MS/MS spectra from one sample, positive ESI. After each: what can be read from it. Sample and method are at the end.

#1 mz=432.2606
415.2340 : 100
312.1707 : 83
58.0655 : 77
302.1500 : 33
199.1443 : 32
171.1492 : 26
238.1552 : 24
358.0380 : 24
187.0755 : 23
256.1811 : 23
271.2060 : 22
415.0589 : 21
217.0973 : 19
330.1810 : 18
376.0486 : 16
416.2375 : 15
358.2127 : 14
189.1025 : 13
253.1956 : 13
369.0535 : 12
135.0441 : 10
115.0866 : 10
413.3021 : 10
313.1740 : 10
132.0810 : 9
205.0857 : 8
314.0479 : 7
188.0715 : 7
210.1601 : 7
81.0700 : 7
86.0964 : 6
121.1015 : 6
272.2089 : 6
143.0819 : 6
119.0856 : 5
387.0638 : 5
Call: Tentatively Tentoxin, CC(C)CC1NC(=O)C(C)N(C)C(=O)CNC(=O)C(=Cc2ccccc2)N(C)C1=O or a related isomer (C22H30N4O4, [M+NH4]+). Likely class: Carboxylic acids and derivatives. RT = 275 s.
Assigned peaks: 415.2340: C22H31N4O4+ (loss of NH3); 358.2127: C20H28N3O3+ (loss of C2H6N2O); 330.1810: C18H24N3O3+ (loss of C4H10N2O); 312.1707: C18H22N3O2+ (loss of C4H12N2O2); 302.1500: C16H20N3O3+ (loss of C6H14N2O); 271.2060: C19H27O+ (loss of C3H7N5O3); 256.1811: C16H22N3+ (loss of C6H12N2O4); 253.1956: C19H25+ (loss of C3H9N5O4); 238.1552: C12H20N3O2+ (loss of C10H14N2O2); 217.0973: C12H13N2O2+; 210.1601: C11H20N3O+; 205.0857: C12H13O3+; 199.1443: C10H19N2O2+; 189.1025: C11H13N2O+; 188.0715: C11H10NO2+; 187.0755: C12H11O2+; 171.1492: C9H19N2O+; 143.0819: C6H11N2O2+; 135.0441: C8H7O2+; 132.0810: C9H10N+; 121.1015: C9H13+; 119.0856: C9H11+; 115.0866: C5H11N2O+; 86.0964: C5H12N+; 81.0700: C6H9+; 58.0655: C3H8N+
Ranked candidates for C22H30N4O4 [M+NH4]+: 0.65 Tentoxin, CC(C)CC1NC(=O)C(C)N(C)C(=O)CNC(=O)C(=Cc2ccccc2)N(C)C1=O; 0.35 other

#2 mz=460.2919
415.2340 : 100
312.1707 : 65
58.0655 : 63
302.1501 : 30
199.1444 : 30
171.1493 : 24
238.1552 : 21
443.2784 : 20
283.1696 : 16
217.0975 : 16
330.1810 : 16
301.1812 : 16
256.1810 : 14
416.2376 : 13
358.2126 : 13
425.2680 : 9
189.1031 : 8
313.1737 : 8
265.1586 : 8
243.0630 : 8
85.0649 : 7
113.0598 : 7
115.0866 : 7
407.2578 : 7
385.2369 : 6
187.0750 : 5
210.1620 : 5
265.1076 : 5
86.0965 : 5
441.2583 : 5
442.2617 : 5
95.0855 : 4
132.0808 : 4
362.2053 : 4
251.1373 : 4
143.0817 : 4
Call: Losses from the precursor: C2H7N to 415.2340. Low-mass fragments fit 171.1493 C9H19N2O+, 115.0866 C5H11N2O+, 113.0598 C6H9O2+, 85.0649 C5H9O+, 58.0655 C3H8N+. Ranked ion formulas (unconfirmed): C24H38N5O4+ 0.22. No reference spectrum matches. RT = 275 s

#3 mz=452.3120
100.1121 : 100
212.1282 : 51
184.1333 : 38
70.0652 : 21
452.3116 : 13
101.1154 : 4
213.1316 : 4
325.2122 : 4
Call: Ion C24H42N3O5+, likely [M+H]+ of C24H41N3O5; structure open. Likely class: Peptidomimetics. RT = 276 s.
Assigned peaks: 452.3116: C24H42N3O5+ precursor; 212.1282: C11H18NO3+; 184.1333: C10H18NO2+; 100.1121: C6H14N+; 70.0652: C4H8N+

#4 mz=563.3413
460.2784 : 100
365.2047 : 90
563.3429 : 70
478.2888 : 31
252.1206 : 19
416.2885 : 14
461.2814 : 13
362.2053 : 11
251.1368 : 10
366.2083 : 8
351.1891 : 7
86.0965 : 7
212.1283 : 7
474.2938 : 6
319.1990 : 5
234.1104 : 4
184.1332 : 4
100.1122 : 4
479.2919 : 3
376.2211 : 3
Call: Ion C27H48N4NaO7+, likely [M+Na]+ of C27H48N4O7; structure open. RT = 276 s.
Assigned peaks: 563.3429: C27H48N4NaO7+ precursor; 478.2888: C23H41N3NaO6+ (loss of C4H7NO); 474.2938: C24H41N3NaO5+ (loss of C3H7NO2); 460.2784: C23H39N3NaO5+ (loss of C4H9NO2); 416.2885: C22H39N3NaO3+ (loss of C5H9NO4); 365.2047: C17H30N2NaO5+ (loss of C10H18N2O2); 362.2053: C17H29N3NaO4+; 351.1891: C16H28N2NaO5+; 319.1990: C16H28N2NaO3+; 252.1206: C11H19NNaO4+; 251.1368: C11H20N2NaO3+; 234.1104: C11H17NNaO3+; 212.1283: C11H18NO3+; 86.0965: C5H12N+

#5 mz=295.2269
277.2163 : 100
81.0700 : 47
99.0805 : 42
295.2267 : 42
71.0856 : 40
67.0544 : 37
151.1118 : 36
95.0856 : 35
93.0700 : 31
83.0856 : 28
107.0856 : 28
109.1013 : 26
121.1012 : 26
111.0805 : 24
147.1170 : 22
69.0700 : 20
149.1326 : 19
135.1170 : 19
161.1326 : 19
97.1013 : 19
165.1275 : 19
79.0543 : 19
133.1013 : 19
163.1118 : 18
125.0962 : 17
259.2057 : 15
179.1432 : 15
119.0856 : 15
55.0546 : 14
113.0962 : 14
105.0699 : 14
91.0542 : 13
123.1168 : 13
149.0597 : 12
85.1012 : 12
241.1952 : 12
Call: A weak lead: FA 18:3;O, C18H30O3, [M+H]+. RT = 277 s.
Assigned peaks: 295.2267: C18H31O3+ precursor; 277.2163: C18H29O2+ (loss of H2O); 259.2057: C18H27O+ (loss of 2 H2O); 241.1952: C18H25+ (loss of 3 H2O); 179.1432: C12H19O+ (loss of C6H12O2); 165.1275: C11H17O+ (loss of C7H14O2); 163.1118: C11H15O+ (loss of C7H16O2); 161.1326: C12H17+ (loss of C6H14O3); 151.1118: C10H15O+ (loss of C8H16O2); 149.1326: C11H17+ (loss of C7H14O3); 149.0597: C9H9O2+ (loss of C9H22O); 147.1170: C11H15+ (loss of C7H16O3); 135.1170: C10H15+ (loss of C8H16O3); 133.1013: C10H13+ (loss of C8H18O3); 125.0962: C8H13O+ (loss of C10H18O2); 123.1168: C9H15+ (loss of C9H16O3); 121.1012: C9H13+ (loss of C9H18O3); 119.0856: C9H11+ (loss of C9H20O3); 113.0962: C7H13O+ (loss of C11H18O2); 111.0805: C7H11O+ (loss of C11H20O2); 109.1013: C8H13+ (loss of C10H18O3); 107.0856: C8H11+ (loss of C10H20O3); 105.0699: C8H9+ (loss of C10H22O3); 99.0805: C6H11O+ (loss of C12H20O2); 97.1013: C7H13+ (loss of C11H18O3); 95.0856: C7H11+; 93.0700: C7H9+; 91.0542: C7H7+; 85.1012: C6H13+; 83.0856: C6H11+; 81.0700: C6H9+; 79.0543: C6H7+; 71.0856: C5H11+; 69.0700: C5H9+; 67.0544: C5H7+; 55.0546: C4H7+

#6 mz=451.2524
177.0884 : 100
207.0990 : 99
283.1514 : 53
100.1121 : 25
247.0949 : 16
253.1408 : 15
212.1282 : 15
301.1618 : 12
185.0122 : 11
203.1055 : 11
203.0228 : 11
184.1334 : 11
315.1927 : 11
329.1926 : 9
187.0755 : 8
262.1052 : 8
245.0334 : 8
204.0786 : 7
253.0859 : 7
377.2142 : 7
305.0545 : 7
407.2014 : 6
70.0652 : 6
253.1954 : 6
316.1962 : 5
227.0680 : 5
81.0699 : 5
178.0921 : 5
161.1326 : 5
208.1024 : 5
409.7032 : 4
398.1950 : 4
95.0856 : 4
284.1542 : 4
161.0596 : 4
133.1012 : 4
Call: Low-mass fragments fit 161.1326 C12H17+, 100.1121 C6H14N+, 81.0699 C6H9+, 70.0652 C4H8N+. Formula: undetermined. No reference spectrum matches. RT = 281 s

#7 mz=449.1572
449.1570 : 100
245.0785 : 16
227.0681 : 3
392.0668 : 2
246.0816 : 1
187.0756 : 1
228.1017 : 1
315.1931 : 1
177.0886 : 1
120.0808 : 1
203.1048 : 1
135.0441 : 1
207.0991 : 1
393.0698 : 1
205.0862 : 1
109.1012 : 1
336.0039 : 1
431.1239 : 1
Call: Ion C24H26NaO7+, likely [M+Na]+ of C24H26O7; structure open. RT = 282 s.
Assigned peaks: 449.1570: C24H26NaO7+ precursor; 245.0785: C12H14NaO4+; 227.0681: C12H12NaO3+; 207.0991: C10H16NaO3+; 203.1048: C11H16NaO2+; 187.0756: C12H11O2+; 177.0886: C9H14NaO2+; 135.0441: C8H7O2+
Ranked candidates for C24H26O7 [M+Na]+: 0.07 Agonodepside B, CC=C(C)c1cc(O)c(C)c(O)c1C(=O)Oc1cc(C(C)=CC)c(C(=O)O)c(O)c1C; 0.04 Aspergiside C, CC=C(C)c1cc(O)c(C)c(O)c1C(=O)Oc1cc2c(c(O)c1C)C(=O)OC2(C)CC; 0.03 O=C(O)c1ccc(C2CCCOC2OC2OCCCC2c2ccc(C(=O)O)cc2)cc1; 0.86 other

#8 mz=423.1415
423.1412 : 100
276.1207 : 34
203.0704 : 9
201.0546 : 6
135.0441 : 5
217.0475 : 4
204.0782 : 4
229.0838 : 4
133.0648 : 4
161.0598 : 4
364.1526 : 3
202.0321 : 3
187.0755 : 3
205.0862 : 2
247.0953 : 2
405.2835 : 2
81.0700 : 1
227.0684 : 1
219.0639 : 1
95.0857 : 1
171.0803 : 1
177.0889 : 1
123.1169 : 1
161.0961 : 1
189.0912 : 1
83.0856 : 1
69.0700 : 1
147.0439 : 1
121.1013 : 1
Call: Tentative composition C22H24NaO7+. RT = 282 s.
Assigned peaks: 423.1412: C22H24NaO7+ precursor; 229.0838: C12H14NaO3+ (loss of C10H10O4); 227.0684: C12H12NaO3+ (loss of C10H12O4); 217.0475: C10H10NaO4+; 205.0862: C12H13O3+; 204.0782: C12H12O3+•; 203.0704: C12H11O3+; 201.0546: C12H9O3+; 187.0755: C12H11O2+; 161.0598: C10H9O2+; 135.0441: C8H7O2+; 133.0648: C9H9O+; 81.0700: C6H9+
Ranked candidates for C22H24O7 [M+Na]+: 0.47 Yatein, COc1cc(CC2C(=O)OCC2Cc2ccc3c(c2)OCO3)cc(OC)c1OC; 0.15 Brevipolide H, COc1ccc(C=CC(=O)OC(C)C(=O)C2CC2C(O)C2CC=CC(=O)O2)cc1; 0.04 Hemiariensin, CC(=O)OCC(Cc1ccc2c(c1)OCO2)C(CO)Cc1ccc2c(c1)OCO2; 0.34 other

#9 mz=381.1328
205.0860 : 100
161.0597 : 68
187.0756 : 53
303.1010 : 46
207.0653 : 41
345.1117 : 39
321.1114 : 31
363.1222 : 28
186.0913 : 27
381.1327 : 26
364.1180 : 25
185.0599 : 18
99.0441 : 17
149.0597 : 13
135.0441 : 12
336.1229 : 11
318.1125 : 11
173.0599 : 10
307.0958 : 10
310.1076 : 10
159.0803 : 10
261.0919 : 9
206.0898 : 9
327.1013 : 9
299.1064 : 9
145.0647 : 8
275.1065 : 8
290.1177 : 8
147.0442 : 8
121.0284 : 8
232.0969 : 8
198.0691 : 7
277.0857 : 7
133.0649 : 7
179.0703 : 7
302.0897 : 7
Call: Tentative composition C22H21O6+. Another ion of the same compound would help confirm this. RT = 283 s.
Assigned peaks: 381.1327: C22H21O6+ precursor; 363.1222: C22H19O5+ (loss of H2O); 345.1117: C22H17O4+ (loss of 2 H2O); 327.1013: C22H15O3+ (loss of 3 H2O); 321.1114: C20H17O4+ (loss of C2H4O2); 307.0958: C19H15O4+ (loss of C3H6O2); 303.1010: C20H15O3+ (loss of C2H6O3); 299.1064: C21H15O2+ (loss of CH6O4); 277.0857: C18H13O3+ (loss of C4H8O3); 275.1065: C19H15O2+ (loss of C3H6O4); 261.0919: C18H13O2+ (loss of C4H8O4); 207.0653: C11H11O4+ (loss of C11H10O2); 205.0860: C12H13O3+ (loss of C10H8O3); 187.0756: C12H11O2+ (loss of C10H10O4); 185.0599: C12H9O2+ (loss of C10H12O4); 179.0703: C10H11O3+; 173.0599: C11H9O2+; 161.0597: C10H9O2+; 159.0803: C11H11O+; 149.0597: C9H9O2+; 147.0442: C9H7O2+; 145.0647: C10H9O+; 135.0441: C8H7O2+; 133.0649: C9H9O+; 121.0284: C7H5O2+; 99.0441: C5H7O2+

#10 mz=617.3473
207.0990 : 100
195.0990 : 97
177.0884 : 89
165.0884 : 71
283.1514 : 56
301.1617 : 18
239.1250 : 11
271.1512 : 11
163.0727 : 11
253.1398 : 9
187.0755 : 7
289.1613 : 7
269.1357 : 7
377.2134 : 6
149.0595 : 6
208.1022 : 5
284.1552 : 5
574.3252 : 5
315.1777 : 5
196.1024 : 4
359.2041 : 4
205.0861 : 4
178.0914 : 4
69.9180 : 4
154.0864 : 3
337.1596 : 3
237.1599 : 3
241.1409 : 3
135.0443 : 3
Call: Tentative composition C23H45N12O8+. RT = 284 s.
Assigned peaks: 359.2041: C14H27N6O5+; 315.1777: C12H23N6O4+; 289.1613: C10H21N6O4+; 283.1514: C11H19N6O3+; 271.1512: C10H19N6O3+; 269.1357: C10H17N6O3+; 253.1398: C9H21N2O6+; 239.1250: C9H15N6O2+; 207.0990: C8H11N6O+; 195.0990: C7H11N6O+; 187.0755: C12H11O2+; 177.0884: C7H9N6+; 165.0884: C6H9N6+; 163.0727: C6H7N6+; 149.0595: C9H9O2+
Ranked candidates for C23H44N12O8 [M+H]+: 0.21 COCN(COC)c1nc(NCNc2nc(N(COC)COC)nc(N(COC)COC)n2)nc(N(COC)COC)n1; 0.79 other

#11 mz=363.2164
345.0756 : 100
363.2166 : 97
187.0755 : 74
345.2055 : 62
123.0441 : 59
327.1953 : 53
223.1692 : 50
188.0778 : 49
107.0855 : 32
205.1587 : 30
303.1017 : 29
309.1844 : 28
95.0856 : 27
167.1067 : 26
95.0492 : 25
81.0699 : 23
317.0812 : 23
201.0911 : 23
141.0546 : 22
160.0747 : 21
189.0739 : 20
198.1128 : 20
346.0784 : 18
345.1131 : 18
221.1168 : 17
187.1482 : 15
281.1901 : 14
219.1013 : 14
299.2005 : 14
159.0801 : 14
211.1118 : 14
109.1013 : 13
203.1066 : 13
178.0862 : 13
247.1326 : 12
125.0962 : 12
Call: Ion formula C21H31O5+; adduct and structure open. RT = 286 s.
Assigned peaks: 363.2166: C21H31O5+ precursor; 345.2055: C21H29O4+ (loss of H2O); 327.1953: C21H27O3+ (loss of 2 H2O); 309.1844: C21H25O2+ (loss of 3 H2O); 299.2005: C20H27O2+ (loss of CH2O2 + H2O); 281.1901: C20H25O+ (loss of CH6O4); 247.1326: C15H19O3+ (loss of C6H12O2); 223.1692: C14H23O2+ (loss of C7H8O3); 221.1168: C13H17O3+ (loss of C8H14O2); 219.1013: C13H15O3+ (loss of C8H16O2); 205.1587: C14H21O+ (loss of C7H10O4); 203.1066: C13H15O2+ (loss of C8H16O3); 201.0911: C13H13O2+ (loss of C8H18O3); 187.1482: C14H19+ (loss of C7H12O5); 187.0755: C12H11O2+ (loss of C9H20O3); 167.1067: C10H15O2+ (loss of C11H16O3); 159.0801: C11H11O+; 141.0546: C7H9O3+; 125.0962: C8H13O+; 123.0441: C7H7O2+; 109.1013: C8H13+; 107.0855: C8H11+; 95.0856: C7H11+; 95.0492: C6H7O+; 81.0699: C6H9+

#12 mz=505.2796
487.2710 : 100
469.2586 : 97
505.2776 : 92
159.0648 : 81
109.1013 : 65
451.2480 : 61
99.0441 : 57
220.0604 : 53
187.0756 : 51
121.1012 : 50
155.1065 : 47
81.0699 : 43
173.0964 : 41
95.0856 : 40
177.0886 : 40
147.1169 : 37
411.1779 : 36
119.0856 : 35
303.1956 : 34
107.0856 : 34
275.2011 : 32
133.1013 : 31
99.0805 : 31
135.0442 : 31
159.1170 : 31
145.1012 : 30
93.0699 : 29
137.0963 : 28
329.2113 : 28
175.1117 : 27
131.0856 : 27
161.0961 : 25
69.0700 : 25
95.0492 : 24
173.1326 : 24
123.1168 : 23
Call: Ion formula C28H41O8+; adduct and structure open. RT = 286 s.
Assigned peaks: 505.2776: C28H41O8+ precursor; 469.2586: C28H37O6+ (loss of 2 H2O); 451.2480: C28H35O5+ (loss of 3 H2O); 329.2113: C21H29O3+ (loss of C7H12O5); 303.1956: C19H27O3+; 275.2011: C18H27O2+; 187.0756: C12H11O2+; 175.1117: C12H15O+; 173.1326: C13H17+; 173.0964: C12H13O+; 161.0961: C11H13O+; 159.1170: C12H15+; 159.0648: C7H11O4+; 155.1065: C9H15O2+; 147.1169: C11H15+; 145.1012: C11H13+; 137.0963: C9H13O+; 135.0442: C8H7O2+; 133.1013: C10H13+; 131.0856: C10H11+; 123.1168: C9H15+; 121.1012: C9H13+; 119.0856: C9H11+; 109.1013: C8H13+; 107.0856: C8H11+; 99.0805: C6H11O+; 99.0441: C5H7O2+; 95.0856: C7H11+; 95.0492: C6H7O+; 93.0699: C7H9+; 81.0699: C6H9+; 69.0700: C5H9+

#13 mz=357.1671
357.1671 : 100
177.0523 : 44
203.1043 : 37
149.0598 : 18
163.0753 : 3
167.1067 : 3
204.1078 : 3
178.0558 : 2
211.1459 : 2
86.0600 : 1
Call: Ion C19H26NaO5+, likely [M+Na]+ of C19H26O5; structure open. RT = 287 s.
Assigned peaks: 357.1671: C19H26NaO5+ precursor; 203.1043: C11H16NaO2+ (loss of C8H10O3); 177.0523: C8H10NaO3+ (loss of C11H16O2); 167.1067: C10H15O2+ (loss of C9H11NaO3); 163.0753: C10H11O2+ (loss of C9H15NaO3); 149.0598: C9H9O2+

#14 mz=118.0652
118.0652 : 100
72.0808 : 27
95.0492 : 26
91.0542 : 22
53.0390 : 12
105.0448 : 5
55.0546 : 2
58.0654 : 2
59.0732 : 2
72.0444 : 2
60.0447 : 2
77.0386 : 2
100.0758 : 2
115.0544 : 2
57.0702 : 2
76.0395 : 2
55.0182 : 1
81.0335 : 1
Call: Tentative composition C8H8N+. RT = 288 s

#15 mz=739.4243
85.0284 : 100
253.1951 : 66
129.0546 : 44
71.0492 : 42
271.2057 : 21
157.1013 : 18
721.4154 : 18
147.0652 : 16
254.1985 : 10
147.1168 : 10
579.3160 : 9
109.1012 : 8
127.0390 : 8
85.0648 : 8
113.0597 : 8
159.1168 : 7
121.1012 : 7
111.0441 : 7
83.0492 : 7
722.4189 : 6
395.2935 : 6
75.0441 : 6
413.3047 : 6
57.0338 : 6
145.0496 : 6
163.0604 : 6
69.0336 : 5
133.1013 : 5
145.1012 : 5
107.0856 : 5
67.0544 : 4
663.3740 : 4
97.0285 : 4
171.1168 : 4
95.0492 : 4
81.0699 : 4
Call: Tentatively CC1OC(OC2C(OC3CCC4(C)C(=CCC5C4CCC4(C)C5CC5OC6(CCC(CO)CO6)C(C)C54)C3)OC(CO)C(O)C2O)C(O)C(O)C1O or a related isomer (C39H62O13, [M+H]+). Likely class: Steroids and steroid derivatives. RT = 290 s.
Assigned peaks: 721.4154: C39H61O12+ (loss of H2O); 663.3740: C36H55O11+ (loss of C3H8O2); 579.3160: C31H47O10+ (loss of C8H16O3); 413.3047: C27H41O3+; 395.2935: C27H39O2+; 271.2057: C19H27O+; 253.1951: C19H25+; 171.1168: C13H15+; 163.0604: C6H11O5+; 159.1168: C12H15+; 157.1013: C12H13+; 147.1168: C11H15+; 147.0652: C6H11O4+; 145.1012: C11H13+; 145.0496: C6H9O4+; 133.1013: C10H13+; 129.0546: C6H9O3+; 127.0390: C6H7O3+; 121.1012: C9H13+; 113.0597: C6H9O2+; 111.0441: C6H7O2+; 109.1012: C8H13+; 107.0856: C8H11+; 97.0285: C5H5O2+; 95.0492: C6H7O+; 85.0648: C5H9O+; 85.0284: C4H5O2+; 83.0492: C5H7O+; 75.0441: C3H7O2+; 71.0492: C4H7O+; 69.0336: C4H5O+; 67.0544: C5H7+; 57.0338: C3H5O+

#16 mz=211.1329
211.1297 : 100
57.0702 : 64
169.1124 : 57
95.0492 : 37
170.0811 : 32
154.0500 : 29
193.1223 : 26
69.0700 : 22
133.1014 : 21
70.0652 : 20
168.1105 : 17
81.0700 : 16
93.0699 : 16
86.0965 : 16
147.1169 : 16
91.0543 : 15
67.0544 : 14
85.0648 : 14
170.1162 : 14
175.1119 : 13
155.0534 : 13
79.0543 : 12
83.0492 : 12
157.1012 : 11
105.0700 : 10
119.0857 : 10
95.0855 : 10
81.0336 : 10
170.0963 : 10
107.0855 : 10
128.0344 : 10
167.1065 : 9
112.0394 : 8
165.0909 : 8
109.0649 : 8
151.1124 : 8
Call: Losses from the precursor: H2O to 193.1223, 2 H2O to 175.1119, 3 H2O to 157.1012, CH2O2 + H2O to 147.1169. Low-mass fragments fit 147.1169 C11H15+, 133.1014 C10H13+, 119.0857 C9H11+, 109.0649 C7H9O+, 107.0855 C8H11+, 105.0700 C8H9+, 95.0855 C7H11+, 95.0492 C6H7O+, 93.0699 C7H9+, 91.0543 C7H7+, 86.0965 C5H12N+, 85.0648 C5H9O+, 83.0492 C5H7O+, 81.0700 C6H9+, 81.0336 C5H5O+, 79.0543 C6H7+, 69.0700 C5H9+, 67.0544 C5H7+, 57.0702 C4H9+. Commonly read as 91.0543 (benzyl or tropylium), 86.0965 (leucine or isoleucine immonium), though other structures fit. Formula: undetermined. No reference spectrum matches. RT = 290 s

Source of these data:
Organism or sample type: Alternaria
Instrument: Q Exactive
Study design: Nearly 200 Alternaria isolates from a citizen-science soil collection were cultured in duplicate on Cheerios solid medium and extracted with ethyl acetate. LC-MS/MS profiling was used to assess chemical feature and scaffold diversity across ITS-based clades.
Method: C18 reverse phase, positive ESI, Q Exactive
Time: 3 weeks
Material: fungal culture extract
Extract: ethyl acetate
Data set: Chemical and Genetic Fungal Diversity
Keywords: LCMS, ALTERNARIA
